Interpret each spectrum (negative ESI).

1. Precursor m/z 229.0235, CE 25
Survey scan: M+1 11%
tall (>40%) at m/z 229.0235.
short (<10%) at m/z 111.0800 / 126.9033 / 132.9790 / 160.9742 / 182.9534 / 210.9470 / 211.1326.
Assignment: Likely inorganic or metal-containing ion. tR 11.3 min.

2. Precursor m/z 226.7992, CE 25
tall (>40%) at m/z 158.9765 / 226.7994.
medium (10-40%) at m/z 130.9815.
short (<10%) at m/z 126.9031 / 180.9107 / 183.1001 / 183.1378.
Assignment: Likely inorganic or metal-containing ion. The spectrum may be mixed. tR 11.4 min.

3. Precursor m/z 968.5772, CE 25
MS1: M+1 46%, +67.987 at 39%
tall (>40%) at m/z 112.9838.
short (<10%) at m/z 180.9711 [CH4F2O6P-].
Assignment: Ion formula probably C49H86F3NO12P-. This ion alone may not settle the call. tR 11.4 min.

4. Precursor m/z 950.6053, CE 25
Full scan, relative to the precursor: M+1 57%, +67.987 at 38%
tall (>40%) at m/z 112.9838 [C2H2NaO4-].
short (<10%) at m/z 75.8760 / 168.1594 / 318.2527 / 443.7846 / 558.1008 / 877.8562 / 928.4478.
Assignment: Ion formula probably C50H90NNaO12P-. This ion alone may not settle the call. tR 11.4 min.

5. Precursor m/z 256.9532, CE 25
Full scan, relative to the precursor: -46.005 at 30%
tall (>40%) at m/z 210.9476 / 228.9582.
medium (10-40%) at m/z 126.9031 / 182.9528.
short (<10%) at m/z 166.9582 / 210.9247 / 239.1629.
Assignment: Likely inorganic or metal-containing ion. tR 11.4 min.

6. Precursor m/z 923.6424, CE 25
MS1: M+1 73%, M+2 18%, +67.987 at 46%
tall (>40%) at m/z 112.9837 [C2H2NaO4-].
medium (10-40%) at m/z 795.6343 [C46H88N2O6P-].
short (<10%) at m/z 227.7393.
Assignment: Ion formula probably C49H93N2NaO10P-. This ion alone may not settle the call. tR 11.4 min.

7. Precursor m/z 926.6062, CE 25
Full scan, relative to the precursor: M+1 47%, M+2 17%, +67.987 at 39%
tall (>40%) at m/z 112.9838 [C2H2NaO4-].
short (<10%) at m/z 227.8003.
Assignment: Ion formula probably C48H90NNaO12P-. This ion alone may not settle the call. tR 11.4 min.

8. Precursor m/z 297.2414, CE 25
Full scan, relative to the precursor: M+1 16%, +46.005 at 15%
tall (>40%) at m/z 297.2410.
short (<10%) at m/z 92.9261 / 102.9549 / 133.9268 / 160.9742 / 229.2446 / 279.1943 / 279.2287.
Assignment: Likely inorganic or metal-containing ion. tR 11.5 min.

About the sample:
Source: Mus musculus
Mass spectrometer: Thermo Q Exactive Plus Orbitrap
Preparation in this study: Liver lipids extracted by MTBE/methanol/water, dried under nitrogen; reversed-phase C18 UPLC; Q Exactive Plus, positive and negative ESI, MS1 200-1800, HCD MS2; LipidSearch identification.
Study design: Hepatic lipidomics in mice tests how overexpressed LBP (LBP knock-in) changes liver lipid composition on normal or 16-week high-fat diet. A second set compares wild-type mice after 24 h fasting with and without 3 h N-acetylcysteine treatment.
Treatment: high-fat diet
Method: negative mode, reversed phase C18
Genotype: wild type
Time: 16 weeks
Material: liver
Project: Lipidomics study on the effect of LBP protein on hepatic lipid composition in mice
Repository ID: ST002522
